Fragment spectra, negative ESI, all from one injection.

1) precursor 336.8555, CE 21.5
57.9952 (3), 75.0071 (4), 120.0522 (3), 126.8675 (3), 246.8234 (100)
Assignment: Reads as inorganic or metal-containing ion. This scan alone may not settle the call. Retention 17.2 min.

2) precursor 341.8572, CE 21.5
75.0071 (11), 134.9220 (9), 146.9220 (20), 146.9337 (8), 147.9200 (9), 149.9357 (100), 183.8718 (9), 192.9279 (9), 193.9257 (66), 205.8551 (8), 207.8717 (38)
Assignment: Reads as inorganic or metal-containing ion. Retention 17.1 min.

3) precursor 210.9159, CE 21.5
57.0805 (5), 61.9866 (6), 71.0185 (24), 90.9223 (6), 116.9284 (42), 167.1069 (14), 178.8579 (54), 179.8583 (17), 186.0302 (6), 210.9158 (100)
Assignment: Reads as inorganic or metal-containing ion. Retention 17.1 min.

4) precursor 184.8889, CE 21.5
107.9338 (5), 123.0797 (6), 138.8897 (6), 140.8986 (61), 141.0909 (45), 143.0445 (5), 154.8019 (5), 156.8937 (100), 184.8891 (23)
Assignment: Losses from the precursor: CO to 156.8937, CO2 to 140.8986. The spectrum may be mixed. Retention 17.1 min.

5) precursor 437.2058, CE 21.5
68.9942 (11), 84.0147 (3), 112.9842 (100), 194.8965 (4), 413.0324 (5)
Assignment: Ion formula probably C23H30N2NaO5-. This ion alone may not settle the call. Retention 17.1 min.

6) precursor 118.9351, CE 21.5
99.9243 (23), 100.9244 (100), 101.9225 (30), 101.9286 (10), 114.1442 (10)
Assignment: Reads as inorganic or metal-containing ion. This scan alone may not settle the call. The spectrum may be mixed. Retention 17.2 min.

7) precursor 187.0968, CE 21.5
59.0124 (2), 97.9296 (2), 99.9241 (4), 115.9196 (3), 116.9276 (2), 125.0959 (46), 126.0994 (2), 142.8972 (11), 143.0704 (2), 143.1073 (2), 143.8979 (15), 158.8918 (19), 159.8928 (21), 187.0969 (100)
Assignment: Reads as inorganic or metal-containing ion. This scan alone may not settle the call. Retention 17.1 min.

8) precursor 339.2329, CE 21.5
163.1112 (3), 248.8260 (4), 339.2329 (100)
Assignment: The ion is C23H31O2-. Retention 17.1 min.

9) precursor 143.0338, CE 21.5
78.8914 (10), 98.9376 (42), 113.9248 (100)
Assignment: Reads as inorganic or metal-containing ion. This scan alone may not settle the call. The spectrum may be mixed. Retention 17.1 min.

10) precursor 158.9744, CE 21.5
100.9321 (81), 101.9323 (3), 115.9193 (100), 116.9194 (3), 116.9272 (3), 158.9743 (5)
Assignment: Reads as inorganic or metal-containing ion. Retention 17.2 min.

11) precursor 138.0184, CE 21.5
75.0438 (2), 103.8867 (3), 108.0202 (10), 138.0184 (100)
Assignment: Reads as inorganic or metal-containing ion. This scan alone may not settle the call. Retention 17.1 min.

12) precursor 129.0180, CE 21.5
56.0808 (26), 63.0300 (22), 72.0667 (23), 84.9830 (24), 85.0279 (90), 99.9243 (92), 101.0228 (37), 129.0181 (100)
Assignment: Reads as inorganic or metal-containing ion. The spectrum may be mixed. Retention 17.1 min.

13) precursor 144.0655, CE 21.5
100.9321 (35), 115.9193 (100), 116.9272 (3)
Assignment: Reads as inorganic or metal-containing ion. Retention 17.1 min.

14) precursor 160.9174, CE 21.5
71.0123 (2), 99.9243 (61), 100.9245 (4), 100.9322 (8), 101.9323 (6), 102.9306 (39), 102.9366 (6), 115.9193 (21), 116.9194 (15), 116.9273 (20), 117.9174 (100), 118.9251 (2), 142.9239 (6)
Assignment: Reads as inorganic or metal-containing ion. The spectrum may be mixed. Retention 17.1 min.

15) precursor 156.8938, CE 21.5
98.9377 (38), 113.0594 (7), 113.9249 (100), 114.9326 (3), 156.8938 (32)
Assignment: Reads as inorganic or metal-containing ion. The spectrum may be mixed. Retention 17.2 min.

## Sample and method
Source: Solanum lycopersicum
Mass spectrometer: Thermo Q Exactive Plus Orbitrap
Study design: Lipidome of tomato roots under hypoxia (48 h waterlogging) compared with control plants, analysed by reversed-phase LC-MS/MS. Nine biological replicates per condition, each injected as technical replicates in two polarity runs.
Sample metadata: treatment: hypoxia (48 h waterlogging); material: roots; strain: Moneymaker; extract: isopropanol/chloroform/methanol lipid extraction; method: C30 reversed phase, negative mode
Title: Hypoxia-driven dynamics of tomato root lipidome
